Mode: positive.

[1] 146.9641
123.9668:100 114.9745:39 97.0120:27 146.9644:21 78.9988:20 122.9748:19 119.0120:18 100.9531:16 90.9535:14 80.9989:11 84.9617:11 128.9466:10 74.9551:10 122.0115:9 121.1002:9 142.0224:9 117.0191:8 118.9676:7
Likely inorganic or metal-containing ion. A better scan would help confirm this. Elutes at 586 s.

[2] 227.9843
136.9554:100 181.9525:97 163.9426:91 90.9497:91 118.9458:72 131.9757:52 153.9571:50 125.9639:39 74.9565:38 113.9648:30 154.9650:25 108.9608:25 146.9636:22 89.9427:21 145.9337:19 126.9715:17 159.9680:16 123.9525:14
Likely inorganic or metal-containing ion. Elutes at 587 s.

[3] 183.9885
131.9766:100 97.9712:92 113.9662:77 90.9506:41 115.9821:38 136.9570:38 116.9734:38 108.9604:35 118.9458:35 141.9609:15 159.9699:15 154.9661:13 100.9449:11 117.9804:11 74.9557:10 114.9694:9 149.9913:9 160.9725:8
Likely inorganic or metal-containing ion. Elutes at 587 s.

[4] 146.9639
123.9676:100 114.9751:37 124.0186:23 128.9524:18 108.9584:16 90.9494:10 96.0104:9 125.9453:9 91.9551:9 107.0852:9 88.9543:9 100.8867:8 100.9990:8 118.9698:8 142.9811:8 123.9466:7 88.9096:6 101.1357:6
Likely inorganic or metal-containing ion. Elutes at 588 s.

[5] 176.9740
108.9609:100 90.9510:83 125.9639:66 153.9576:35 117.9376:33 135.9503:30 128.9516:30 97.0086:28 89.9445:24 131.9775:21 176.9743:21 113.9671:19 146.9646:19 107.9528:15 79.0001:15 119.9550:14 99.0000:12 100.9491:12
Likely inorganic or metal-containing ion. A better scan would help confirm this. Elutes at 591 s.

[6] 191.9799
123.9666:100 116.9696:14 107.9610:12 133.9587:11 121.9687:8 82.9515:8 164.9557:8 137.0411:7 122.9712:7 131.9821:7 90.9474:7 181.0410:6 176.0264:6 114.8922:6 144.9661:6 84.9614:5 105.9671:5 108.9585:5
Formula candidates: C5H6NO3S2+ (score 0.10, explains 39%). Elutes at 592 s.

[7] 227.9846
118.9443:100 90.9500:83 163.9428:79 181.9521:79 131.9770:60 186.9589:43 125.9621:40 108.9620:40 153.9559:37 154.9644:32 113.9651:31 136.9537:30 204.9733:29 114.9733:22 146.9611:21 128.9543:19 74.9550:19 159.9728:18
Likely inorganic or metal-containing ion. Elutes at 592 s.

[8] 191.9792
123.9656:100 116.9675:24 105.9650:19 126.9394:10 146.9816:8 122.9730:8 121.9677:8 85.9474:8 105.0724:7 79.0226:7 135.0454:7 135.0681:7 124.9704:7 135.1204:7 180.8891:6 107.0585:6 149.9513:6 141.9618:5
Formula candidates: C5H6NO3S2+ (score 0.19, explains 36%). Elutes at 593 s.

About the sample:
The study covers: Mus musculus, Leishmania major
MS platform: maXis
Data set: Molecular changes associated with cutaneous leishmaniasis
